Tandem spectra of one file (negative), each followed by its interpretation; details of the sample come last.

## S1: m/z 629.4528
strong (>30%): 281.2472 [C18H33O2-] 311.2213 [C18H31O4-] 593.4764 [C36H65O6- (HCl lost)]
medium (5-30%): 211.1330 [C12H19O3-] 329.2306 [C18H33O5-]
weak (<5%): 95.1209 293.2107 [C18H29O3-]
Annotation: Tentative composition C36H66ClO6-. tR 3.4 min. Collision energy 35.

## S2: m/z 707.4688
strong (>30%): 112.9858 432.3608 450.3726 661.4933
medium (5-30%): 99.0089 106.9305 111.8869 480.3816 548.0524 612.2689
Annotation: The ion is C38H66F3O8-. This ion alone may not settle the call. Much of the strong signal is not assigned to this ion. tR 3.4 min. Collision energy 35.

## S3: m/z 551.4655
strong (>30%): 269.2111 [C16H29O3-] 551.4658 [C34H63O5- precursor]
medium (5-30%): 91.0908 266.9660 271.2271 [C16H31O3-] 281.2467 [C18H33O2-] 297.2422 [C18H33O3-] 299.2573 [C18H35O3-] 310.9588 459.0960
Annotation: C34H63O5-; most likely C34H64O5 as [M-H]-. No structure assigned. Likely class: Fatty Acyls. tR 3.4 min. Collision energy 35.
Ranked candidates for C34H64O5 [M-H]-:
- 0.06 CCCCCCCC(CCCCCCCCCC(=O)O)OC(=O)CCCCCCCC=CCCCCCCO (in silico)
- 0.05 CCCCCCCCCC(CCCCCCCC(=O)O)OC(=O)CCCCCCCC=CCCCCCCO (in silico)
- 0.89 something else

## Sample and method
Acquired on: Obitrap ID-X Tribrid
Run type: pooled QC
Method: HILIC, negative ESI, metabolomics
Run details: material: Bone
Dataset: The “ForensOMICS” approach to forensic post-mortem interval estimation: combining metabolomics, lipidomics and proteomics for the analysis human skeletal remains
